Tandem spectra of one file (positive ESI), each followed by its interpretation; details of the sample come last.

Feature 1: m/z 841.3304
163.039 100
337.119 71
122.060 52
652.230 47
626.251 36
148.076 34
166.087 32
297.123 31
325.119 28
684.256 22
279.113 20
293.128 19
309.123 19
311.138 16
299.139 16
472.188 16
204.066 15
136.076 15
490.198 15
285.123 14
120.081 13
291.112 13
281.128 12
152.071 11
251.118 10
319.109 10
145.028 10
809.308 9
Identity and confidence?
Tentative composition C44H49N4O13+. tR 574 s.
Annotated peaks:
809.308 = C43H45N4O12+ (CH4O lost)
684.256 = C37H38N3O10+ (C7H11NO3 lost)
652.230 = C36H34N3O9+ (C8H15NO4 lost)
626.251 = C35H36N3O8+
490.198 = C27H28N3O6+
472.188 = C27H26N3O5+
337.119 = C19H17N2O4+
325.119 = C18H17N2O4+
311.138 = C18H19N2O3+
309.123 = C18H17N2O3+
299.139 = C17H19N2O3+
297.123 = C17H17N2O3+
293.128 = C18H17N2O2+
291.112 = C18H15N2O2+
285.123 = C16H17N2O3+
281.128 = C17H17N2O2+
279.113 = C17H15N2O2+
251.118 = C16H15N2O+
204.066 = C11H10NO3+
166.087 = C9H12NO2+
163.039 = C9H7O3+
152.071 = C8H10NO2+
148.076 = C9H10NO+
145.028 = C9H5O2+
136.076 = C8H10NO+
122.060 = C7H8NO+
120.081 = C8H10N+

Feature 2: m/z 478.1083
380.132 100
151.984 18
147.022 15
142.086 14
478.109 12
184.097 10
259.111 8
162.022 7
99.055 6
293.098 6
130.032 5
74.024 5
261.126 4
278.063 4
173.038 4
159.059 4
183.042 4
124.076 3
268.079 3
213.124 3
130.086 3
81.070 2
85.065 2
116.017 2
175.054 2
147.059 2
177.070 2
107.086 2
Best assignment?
Precursor loses H3PO4 to 380.132. Small ions: 142.086 C7H12NO2+, 99.055 C4H7N2O+. tR 575 s.

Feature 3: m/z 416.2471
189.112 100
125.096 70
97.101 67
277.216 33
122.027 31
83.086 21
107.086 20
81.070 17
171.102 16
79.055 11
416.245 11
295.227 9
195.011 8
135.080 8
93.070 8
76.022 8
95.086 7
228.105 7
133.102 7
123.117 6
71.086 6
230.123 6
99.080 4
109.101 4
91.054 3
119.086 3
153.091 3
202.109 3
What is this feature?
Tentative composition C21H38NO5S+. tR 576 s.
Annotated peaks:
416.245 = precursor
295.227 = C18H31O3+ (C3H7NO2S lost)
277.216 = C18H29O2+ (C3H9NO3S lost)
228.105 = C11H18NO2S+ (C10H20O3 lost)
195.011 = C9H7O3S+
189.112 = C9H17O4+
171.102 = C9H15O3+
135.080 = C9H11O+
133.102 = C10H13+
125.096 = C8H13O+
123.117 = C9H15+
122.027 = C3H8NO2S+
107.086 = C8H11+
97.101 = C7H13+
95.086 = C7H11+
93.070 = C7H9+
83.086 = C6H11+
81.070 = C6H9+
79.055 = C6H7+
76.022 = C2H6NS+
71.086 = C5H11+
Ranked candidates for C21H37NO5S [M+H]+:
15% CCCCCC=CC(CC(=O)CCCCCCCC(=O)O)SCC(N)C(=O)O (in silico)
85% other

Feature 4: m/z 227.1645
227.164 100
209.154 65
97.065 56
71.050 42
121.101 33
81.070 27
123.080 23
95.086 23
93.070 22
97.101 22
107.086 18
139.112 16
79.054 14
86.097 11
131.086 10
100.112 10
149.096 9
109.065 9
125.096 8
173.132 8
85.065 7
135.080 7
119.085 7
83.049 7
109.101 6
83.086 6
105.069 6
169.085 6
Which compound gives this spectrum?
Precursor loses H2O to 209.154, 3 H2O to 173.132. Small ions: 139.112 C9H15O+, 121.101 C9H13+, 109.101 C8H13+, 109.065 C7H9O+, 107.086 C8H11+, 97.101 C7H13+, 97.065 C6H9O+, 95.086 C7H11+, 93.070 C7H9+, 85.065 C5H9O+, 83.086 C6H11+, 81.070 C6H9+, 79.054 C6H7+, 71.050 C4H7O+. tR 577 s.

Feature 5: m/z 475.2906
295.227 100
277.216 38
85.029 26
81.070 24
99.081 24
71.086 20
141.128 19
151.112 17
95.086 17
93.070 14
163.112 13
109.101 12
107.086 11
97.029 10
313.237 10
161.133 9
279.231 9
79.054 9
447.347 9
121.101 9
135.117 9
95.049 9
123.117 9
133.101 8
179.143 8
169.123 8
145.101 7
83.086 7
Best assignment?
Tentative composition C24H43O9+. tR 580 s.
Annotated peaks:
313.237 = C18H33O4+ (C6H10O5 lost)
295.227 = C18H31O3+ (C6H12O6 lost)
279.231 = C18H31O2+ (C6H12O7 lost)
277.216 = C18H29O2+ (C6H14O7 lost)
179.143 = C12H19O+
169.123 = C10H17O2+
163.112 = C11H15O+
161.133 = C12H17+
151.112 = C10H15O+
145.101 = C11H13+
141.128 = C9H17O+
135.117 = C10H15+
133.101 = C10H13+
123.117 = C9H15+
121.101 = C9H13+
109.101 = C8H13+
107.086 = C8H11+
99.081 = C6H11O+
97.029 = C5H5O2+
95.086 = C7H11+
95.049 = C6H7O+
93.070 = C7H9+
85.029 = C4H5O2+
83.086 = C6H11+
81.070 = C6H9+
79.054 = C6H7+
71.086 = C5H11+

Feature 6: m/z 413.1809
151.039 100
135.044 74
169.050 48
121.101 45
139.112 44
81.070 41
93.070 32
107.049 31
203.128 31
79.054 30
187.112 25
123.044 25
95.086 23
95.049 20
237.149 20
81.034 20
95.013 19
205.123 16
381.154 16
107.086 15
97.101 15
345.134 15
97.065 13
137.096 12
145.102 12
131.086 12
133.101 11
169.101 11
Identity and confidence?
Ion C20H29O9+, likely [M+H]+ of C20H28O9; structure open. tR 581 s.
Annotated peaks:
381.154 = C19H25O8+ (CH4O lost)
345.134 = C19H21O6+ (CH8O3 lost)
237.149 = C14H21O3+ (C6H8O6 lost)
205.123 = C13H17O2+
203.128 = C10H19O4+
187.112 = C13H15O+
169.101 = C13H13+
169.050 = C8H9O4+
151.039 = C8H7O3+
145.102 = C11H13+
139.112 = C9H15O+
137.096 = C9H13O+
135.044 = C8H7O2+
133.101 = C10H13+
131.086 = C10H11+
123.044 = C7H7O2+
121.101 = C9H13+
107.086 = C8H11+
107.049 = C7H7O+
97.101 = C7H13+
97.065 = C6H9O+
95.086 = C7H11+
95.049 = C6H7O+
95.013 = C5H3O2+
93.070 = C7H9+
81.070 = C6H9+
81.034 = C5H5O+
79.054 = C6H7+

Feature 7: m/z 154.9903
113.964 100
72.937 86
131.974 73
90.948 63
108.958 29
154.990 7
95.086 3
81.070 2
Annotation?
Likely inorganic or metal-containing ion. tR 583 s.

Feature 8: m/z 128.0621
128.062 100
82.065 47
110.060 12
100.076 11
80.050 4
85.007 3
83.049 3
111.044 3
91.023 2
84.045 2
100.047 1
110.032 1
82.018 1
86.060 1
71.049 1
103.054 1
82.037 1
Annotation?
Not annotated. tR 587 s.

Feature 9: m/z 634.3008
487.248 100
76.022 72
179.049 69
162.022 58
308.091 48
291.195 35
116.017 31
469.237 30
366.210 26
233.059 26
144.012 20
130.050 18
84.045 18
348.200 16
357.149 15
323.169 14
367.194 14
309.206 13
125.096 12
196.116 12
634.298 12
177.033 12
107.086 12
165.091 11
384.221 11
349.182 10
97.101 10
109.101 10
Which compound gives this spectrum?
Ion C28H48N3O11S+, likely [M+H]+ of C28H47N3O11S; structure open. Class: Carboxylic acids and derivatives. tR 588 s.
Annotated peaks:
634.298 = precursor
487.248 = C23H39N2O7S+ (C5H9NO4 lost)
469.237 = C23H37N2O6S+ (C5H11NO5 lost)
384.221 = C20H34NO4S+
367.194 = C20H31O4S+
366.210 = C20H32NO3S+
357.149 = C16H25N2O5S+
348.200 = C20H30NO2S+
323.169 = C18H27O3S+
309.206 = C18H29O4+
291.195 = C18H27O3+
196.116 = C11H18NS+
165.091 = C10H13O2+
162.022 = C5H8NO3S+
144.012 = C5H6NO2S+
130.050 = C5H8NO3+
125.096 = C8H13O+
116.017 = C4H6NOS+
109.101 = C8H13+
107.086 = C8H11+
97.101 = C7H13+
84.045 = C4H6NO+
76.022 = C2H6NS+

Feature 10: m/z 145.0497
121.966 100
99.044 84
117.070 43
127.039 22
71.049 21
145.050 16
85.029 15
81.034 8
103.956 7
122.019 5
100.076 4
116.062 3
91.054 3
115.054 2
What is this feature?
Composition C6H9O4+; not identified further. tR 589 s.

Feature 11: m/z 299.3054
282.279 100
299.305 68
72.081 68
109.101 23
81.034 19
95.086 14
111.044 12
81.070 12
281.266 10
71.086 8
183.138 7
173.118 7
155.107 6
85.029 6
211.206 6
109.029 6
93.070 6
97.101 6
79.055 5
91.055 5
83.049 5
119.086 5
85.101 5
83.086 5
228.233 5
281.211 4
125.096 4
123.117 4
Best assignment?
Ion C18H39N2O+, likely [M+H]+ of C18H38N2O; structure open. Class: Fatty Acyls. tR 589 s.
Annotated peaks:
299.305 = precursor
282.279 = C18H36NO+ (NH3 lost)
228.233 = C14H30NO+ (C4H9N lost)
211.206 = C14H27O+ (C4H12N2 lost)
119.086 = C9H11+ (C9H28N2O lost)
109.101 = C8H13+ (C10H26N2O lost)
97.101 = C7H13+
95.086 = C7H11+
93.070 = C7H9+
91.055 = C7H7+
85.101 = C6H13+
83.086 = C6H11+
83.049 = C5H7O+
81.070 = C6H9+
81.034 = C5H5O+
79.055 = C6H7+
72.081 = C4H10N+
71.086 = C5H11+
Ranked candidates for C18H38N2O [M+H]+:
30% N-(4-aminobutyl)tetradecanamide, CCCCCCCCCCCCCC(=O)NCCCCN
70% other

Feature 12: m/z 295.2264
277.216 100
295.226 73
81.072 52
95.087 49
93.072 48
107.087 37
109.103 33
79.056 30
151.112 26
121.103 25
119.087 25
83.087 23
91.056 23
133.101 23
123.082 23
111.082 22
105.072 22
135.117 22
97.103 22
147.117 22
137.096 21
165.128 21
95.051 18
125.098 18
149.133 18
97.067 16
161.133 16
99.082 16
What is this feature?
Composition C18H31O3+; not identified further. A better scan would help confirm this. Some main peaks are unassigned, so the spectrum may be mixed. tR 592 s.

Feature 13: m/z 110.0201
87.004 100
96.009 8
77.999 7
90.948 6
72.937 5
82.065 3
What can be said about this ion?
Reads as magnesium adduct ion (MgC2H4N3O+). A better scan would help confirm this. tR 597 s.

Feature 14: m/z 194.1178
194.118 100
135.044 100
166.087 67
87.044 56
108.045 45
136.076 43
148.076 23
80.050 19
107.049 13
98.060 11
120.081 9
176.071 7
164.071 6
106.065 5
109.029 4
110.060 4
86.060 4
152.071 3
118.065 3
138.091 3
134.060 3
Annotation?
Ion C11H16NO2+, likely [M+H]+ of C11H15NO2; structure open. tR 599 s.
Annotated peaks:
194.118 = precursor
166.087 = C9H12NO2+ (C2H4 lost)
164.071 = C9H10NO2+ (C2H6 lost)
148.076 = C9H10NO+ (C2H6O lost)
136.076 = C8H10NO+ (C3H6O lost)
135.044 = C8H7O2+ (C3H9N lost)
120.081 = C8H10N+ (C3H6O2 lost)
108.045 = C6H6NO+ (C5H10O lost)
107.049 = C7H7O+ (C4H9NO lost)
106.065 = C7H8N+ (C4H8O2 lost)
98.060 = C5H8NO+ (C6H8O lost)
87.044 = C4H7O2+ (C7H9N lost)
80.050 = C5H6N+ (C6H10O2 lost)
Ranked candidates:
5% isoproterenol, CC(C)NCC(O)c1ccc(O)c(O)c1 as [M+H-H2O]+
5% 2-phenyl-2-(propylamino)acetic acid, CCCNC(C(=O)O)c1ccccc1 as [M+H]+
3% 2-phenyl-2-(propan-2-ylamino)acetic acid, CC(C)NC(C(=O)O)c1ccccc1 as [M+H]+
87% other

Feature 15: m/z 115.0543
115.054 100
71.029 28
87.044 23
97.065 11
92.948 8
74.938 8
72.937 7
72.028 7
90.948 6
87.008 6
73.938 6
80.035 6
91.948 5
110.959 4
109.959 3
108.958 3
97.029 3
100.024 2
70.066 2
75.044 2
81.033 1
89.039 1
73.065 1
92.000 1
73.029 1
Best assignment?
Tentative composition C9H7+. Possibly formed in the source. tR 602 s.

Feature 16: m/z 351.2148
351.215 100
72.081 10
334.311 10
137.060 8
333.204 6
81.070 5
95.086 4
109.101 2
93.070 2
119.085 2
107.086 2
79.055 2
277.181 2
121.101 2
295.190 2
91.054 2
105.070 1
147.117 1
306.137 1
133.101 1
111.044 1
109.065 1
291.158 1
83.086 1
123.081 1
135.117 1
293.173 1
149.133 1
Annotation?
Tentative composition C20H31O5+. A better scan would help confirm this. tR 607 s.
Annotated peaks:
351.215 = precursor
295.190 = C17H27O4+ (C3H4O lost)
277.181 = C17H25O3+ (C3H6O2 lost)
149.133 = C11H17+
147.117 = C11H15+
137.060 = C8H9O2+
135.117 = C10H15+
133.101 = C10H13+
123.081 = C8H11O+
121.101 = C9H13+
119.085 = C9H11+
111.044 = C6H7O2+
109.101 = C8H13+
109.065 = C7H9O+
107.086 = C8H11+
105.070 = C8H9+
95.086 = C7H11+
93.070 = C7H9+
91.054 = C7H7+
83.086 = C6H11+
81.070 = C6H9+
79.055 = C6H7+

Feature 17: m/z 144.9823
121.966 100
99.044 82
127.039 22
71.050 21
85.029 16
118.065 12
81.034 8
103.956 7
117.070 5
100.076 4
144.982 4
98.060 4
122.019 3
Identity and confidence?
Likely inorganic or metal-containing ion. A better scan would help confirm this. tR 608 s.

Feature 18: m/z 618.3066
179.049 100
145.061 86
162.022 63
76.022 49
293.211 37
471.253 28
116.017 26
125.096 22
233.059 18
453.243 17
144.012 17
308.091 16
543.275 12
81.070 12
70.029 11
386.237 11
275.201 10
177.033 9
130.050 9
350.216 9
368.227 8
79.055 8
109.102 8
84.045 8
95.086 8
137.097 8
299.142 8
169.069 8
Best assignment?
Tentative composition C28H48N3O10S+. tR 609 s.
Annotated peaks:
543.275 = C26H43N2O8S+ (C2H5NO2 lost)
471.253 = C23H39N2O6S+ (C5H9NO4 lost)
386.237 = C20H36NO4S+
350.216 = C20H32NO2S+
293.211 = C18H29O3+
275.201 = C18H27O2+
169.069 = C9H13OS+
162.022 = C5H8NO3S+
145.061 = C5H9N2O3+
144.012 = C5H6NO2S+
137.097 = C9H13O+
130.050 = C5H8NO3+
125.096 = C8H13O+
116.017 = C4H6NOS+
109.102 = C8H13+
95.086 = C7H11+
84.045 = C4H6NO+
81.070 = C6H9+
79.055 = C6H7+
76.022 = C2H6NS+
70.029 = C3H4NO+

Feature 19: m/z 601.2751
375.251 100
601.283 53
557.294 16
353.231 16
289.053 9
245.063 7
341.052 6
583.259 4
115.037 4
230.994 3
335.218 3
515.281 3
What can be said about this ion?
Candidate ion formulas, none certain: C27H47NaO11P+, score 0.32. tR 616 s.

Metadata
Sample origin: Solanum lycopersicum
MS platform: Q Exactive
Preparation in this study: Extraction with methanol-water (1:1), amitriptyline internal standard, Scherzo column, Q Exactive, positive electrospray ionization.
Study design: Untargeted LC-MS profiling of tomato (Solanum lycopersicum) tissues, seedlings, soil and endophytic fungi (Ampelomyces, Penicillium). The design compares plant parts and seedling stages.
Material: Core
Method: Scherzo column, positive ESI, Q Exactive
Extract: methanol-water (1:1)
Data set: Tomato Endophyte Positive Mode
MassIVE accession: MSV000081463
